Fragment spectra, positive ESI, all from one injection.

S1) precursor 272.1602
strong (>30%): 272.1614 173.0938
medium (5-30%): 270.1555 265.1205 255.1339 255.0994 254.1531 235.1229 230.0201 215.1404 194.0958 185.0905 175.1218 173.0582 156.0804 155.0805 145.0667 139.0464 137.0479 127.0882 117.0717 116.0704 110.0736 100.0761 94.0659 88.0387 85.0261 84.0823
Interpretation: Tentative composition C12H22N3O4+. This scan alone may not settle the call. RT 67 s.

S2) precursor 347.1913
strong (>30%): 172.0714 [C6H10N3O3+] 128.0465
medium (5-30%): 347.1939 [C14H27N4O6+ precursor] 345.2144 345.1912 330.1646 329.1788 311.0889 243.1346 [C11H19N2O4+] 242.1491 [C11H20N3O3+] 241.0799 201.1234 [C9H17N2O3+] 197.1272 187.1130 180.0857 173.0701 [C10H9N2O+] 166.0852 [C7H10N4O+•] 150.0561 147.0752 131.0340 [C5H7O4+] 129.1045 126.0785 120.0819 113.0216 106.0498 [C3H8NO3+] 102.0548 [C4H8NO2+] 86.0973 [C5H12N+] 85.0271
Interpretation: Tentative composition C14H27N4O6+. This scan alone may not settle the call. Confidence 0.66. RT 74 s.

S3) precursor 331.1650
strong (>30%): 166.0863 [C9H12NO2+] 120.0804 [C8H10N+]
medium (5-30%): 329.1801 217.0827 167.0912
weak (<5%): 331.1628 [C18H23N2O4+ precursor] 216.0980 189.0874 165.1041 157.1380 149.0624 131.0509 126.0538 116.0715 [C5H10NO2+] 102.0528
Interpretation: The ion is C18H23N2O4+. This scan alone may not settle the call. Confidence 0.98. RT 71 s.

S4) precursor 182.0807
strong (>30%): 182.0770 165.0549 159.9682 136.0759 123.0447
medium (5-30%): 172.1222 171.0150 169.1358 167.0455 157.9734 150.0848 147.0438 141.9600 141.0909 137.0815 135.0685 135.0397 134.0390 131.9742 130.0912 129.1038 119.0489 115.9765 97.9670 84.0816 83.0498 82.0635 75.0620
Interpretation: Losses from the precursor: NH3 to 165.0549, CH2O2 to 136.0759. Small ions: 136.0759 C8H10NO+, 119.0489 C8H7O+. Commonly read as 136.0759 (tyrosine immonium), though other structures fit. RT 60 s.

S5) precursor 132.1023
strong (>30%): 132.1024 [C6H14NO2+ precursor] 103.0541 86.0962 [C5H12N+ (CH2O2 lost)]
medium (5-30%): 102.9702
weak (<5%): 130.0908 108.0988 84.9627
Interpretation: Tentatively Leucine, CC(C)CC(N)C(=O)O or a related isomer (C6H13NO2, [M+H]+). Confidence 0.60. RT 72 s.
Candidates for C6H13NO2 [M+H]+, with the chance of each: 60% Leucine, CC(C)CC(N)C(=O)O; 5% Isoleucine, CCC(C)C(N)C(=O)O; 35% something else

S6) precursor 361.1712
strong (>30%): 188.0683
medium (5-30%): 361.1725 [C14H25N4O7+ precursor] 359.2177 343.1662 245.0776 [C9H13N2O6+] 244.0927 [C9H14N3O5+] 217.0838 201.1243 [C9H17N2O3+] 187.1085 [C8H15N2O3+] 173.0901 170.0530 159.0306 147.1121 [C6H15N2O2+] 141.0199 133.0646 [C9H9O+] 126.0305 [C4H4N3O2+] 123.0553 [C6H7N2O+] 118.0855 [C5H12NO2+]
weak (<5%): 359.2610 359.1419 344.1493 263.1024 [C13H15N2O4+ (CH10N2O3 lost)] 246.0871 [C12H12N3O3+] 228.1252 198.0772 172.0743 147.0807 [C10H11O+] 85.0275
Interpretation: Tentative composition C14H25N4O7+. Confidence 0.68. RT 72 s.

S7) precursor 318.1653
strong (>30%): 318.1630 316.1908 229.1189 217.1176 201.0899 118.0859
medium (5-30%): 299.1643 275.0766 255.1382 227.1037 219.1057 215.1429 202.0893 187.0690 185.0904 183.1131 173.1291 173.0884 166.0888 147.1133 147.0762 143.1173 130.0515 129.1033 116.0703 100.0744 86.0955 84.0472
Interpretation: Small ions: 147.1133 C6H15N2O2+, 147.0762 C5H11N2O3+, 118.0859 C5H12NO2+, 116.0703 C5H10NO2+. RT 63 s.

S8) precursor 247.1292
strong (>30%): 247.1285 [C10H19N2O5+ precursor] 118.0866 [C5H12NO2+]
medium (5-30%): 230.1000 229.1213 201.1247 184.0971 [C9H14NO3+ (CH5NO2 lost)] 175.1067 132.1035 130.0490 [C5H8NO3+] 129.1022 [C6H13N2O+] 86.0960 [C5H12N+]
weak (<5%): 212.0935 202.1307 171.1144 166.0854 [C9H12NO2+ (CH7NO3 lost)] 147.1128 [C6H15N2O2+] 147.1004 147.0755 [C5H11N2O3+] 144.1188 143.1184 [C7H15N2O+] 130.0872 [C6H12NO2+] 129.0635 104.0580 101.0754 98.0263 88.0389 [C3H6NO2+] 84.0799 [C5H10N+] 84.0425
Interpretation: Ion C10H19N2O5+, likely [M+H]+ of C10H18N2O5; structure open. Likely class: Carboxylic acids and derivatives. Confidence 0.70. RT 76 s.
Candidates for C10H18N2O5 [M+H]+, with the chance of each: 39% gamma-glutamylvaline, CC(C)C(NC(=O)CCC(N)C(=O)O)C(=O)O; 20% 2-amino-5-[[(1S)-1-carboxybutyl]amino]-5-oxopentanoic acid, CCCC(NC(=O)CCC(N)C(=O)O)C(=O)O; 41% something else

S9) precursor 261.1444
strong (>30%): 261.1447 [C11H21N2O5+ precursor] 86.0962 [C5H12N+]
medium (5-30%): 258.1482 251.1454 243.1296 242.1496 242.0873 215.1454 197.1280 [C10H17N2O2+ (CH2O2 + H2O lost)] 197.0427 189.1349 189.0697 175.1027 162.0647 152.0714 [C8H10NO2+] 148.0623 [C8H8N2O+•] 147.1152 145.0468 134.0846 132.1013 [C6H14NO2+] 130.0870 [C6H12NO2+] 130.0544 129.1015 [C6H13N2O+] 118.0872 [C5H12NO2+] 113.0681 85.0272 84.0812 [C5H10N+] 84.0455
Interpretation: Tentatively Isoleucylglutamate, CCC(C)C(N)C(=O)NC(CCC(=O)O)C(=O)O or a related isomer (C11H20N2O5, [M+H]+). Likely class: Carboxylic acids and derivatives. Confidence 0.51. RT 59 s.

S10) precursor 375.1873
strong (>30%): 373.2096 373.1819 358.1581 357.1600 259.0944 [C13H13N3O3+•] 247.1333 245.0766 [C9H13N2O6+] 229.1189 [C10H17N2O4+] 228.1443 212.1045 [C11H16O4+•] 205.1277 203.1057 201.1240 [C9H17N2O3+] 200.1398 [C9H18N3O2+] 195.0807 183.1120 [C9H15N2O2+] 175.1151 167.0877 166.0863 [C9H12NO2+] 148.0602 [C5H10NO4+] 147.1184 147.0782 [C8H9N3+•] 130.0508 [C5H8NO3+] 118.0851 116.0704 [C5H10NO2+] 102.0534 84.0789 84.0445 [C4H6NO+]
Interpretation: Tentative composition C15H27N4O7+. Another ion of the same compound would help confirm this. Confidence 0.58. RT 73 s.

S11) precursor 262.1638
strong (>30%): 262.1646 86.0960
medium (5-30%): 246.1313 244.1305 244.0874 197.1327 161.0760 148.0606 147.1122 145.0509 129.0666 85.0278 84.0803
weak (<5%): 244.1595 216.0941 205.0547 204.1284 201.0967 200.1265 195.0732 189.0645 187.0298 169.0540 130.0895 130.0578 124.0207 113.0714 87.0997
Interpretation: Small ions: 148.0606 C5H10NO4+, 113.0714 C5H9N2O+. RT 62 s.

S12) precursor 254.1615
strong (>30%): 254.1607 [C11H20N5O2+ precursor] 195.1138 [C10H15N2O2+ (CH5N3 lost)]
medium (5-30%): 167.1182 [C9H15N2O+ (C2H5N3O lost)] 137.0450 [C5H5N4O+] 120.0815 [C8H10N+]
weak (<5%): 237.1365 215.1431 201.1229 196.1167 194.1293 [C10H16N3O+ (CH4N2O lost)] 147.1132 [C6H15N2O2+] 136.0769 125.0699 121.0838 86.0973 84.0818
Interpretation: Tentatively Verpacamide A, NC(N)=NCCCC1NC(=O)C2CCCN2C1=O or a related isomer (C11H19N5O2, [M+H]+). Likely class: Carboxylic acids and derivatives. Confidence 0.54. RT 67 s.
Candidates for C11H19N5O2 [M+H]+, with the chance of each: 54% Verpacamide A, NC(N)=NCCCC1NC(=O)C2CCCN2C1=O; 46% something else

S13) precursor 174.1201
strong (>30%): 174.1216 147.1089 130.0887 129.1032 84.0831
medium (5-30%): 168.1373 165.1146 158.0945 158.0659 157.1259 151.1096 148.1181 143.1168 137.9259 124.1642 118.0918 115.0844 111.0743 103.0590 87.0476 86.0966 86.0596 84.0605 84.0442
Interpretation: Losses from the precursor: HCN to 147.1089. RT 70 s.

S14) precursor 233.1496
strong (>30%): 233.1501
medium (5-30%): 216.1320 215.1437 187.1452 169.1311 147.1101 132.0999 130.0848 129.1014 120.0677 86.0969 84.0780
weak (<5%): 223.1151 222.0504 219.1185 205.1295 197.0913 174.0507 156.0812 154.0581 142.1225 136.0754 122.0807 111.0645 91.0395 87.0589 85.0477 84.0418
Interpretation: Ion C10H21N2O4+, likely [M+H]+ of C10H20N2O4; structure open. RT 67 s.

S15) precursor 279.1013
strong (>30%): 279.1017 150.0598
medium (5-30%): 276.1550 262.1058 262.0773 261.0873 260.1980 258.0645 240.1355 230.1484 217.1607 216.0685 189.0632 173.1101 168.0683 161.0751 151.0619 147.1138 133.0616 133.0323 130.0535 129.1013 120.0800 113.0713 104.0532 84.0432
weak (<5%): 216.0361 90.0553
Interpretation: Tentative composition C10H19N2O5S+. RT 71 s.

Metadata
Species: Mus musculus
Mass spectrometer: maXis
Antibiotics: ampicillin, vancomycin, neomycin, metronidazole
Strain: C57Bl/6
Health: NASH, obesity, HCC, ABX
Material: feces
Extract: ethanol-water (9:1)
Time: 11 months
Method: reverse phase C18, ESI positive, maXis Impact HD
Treatment: high-fat diet
Study: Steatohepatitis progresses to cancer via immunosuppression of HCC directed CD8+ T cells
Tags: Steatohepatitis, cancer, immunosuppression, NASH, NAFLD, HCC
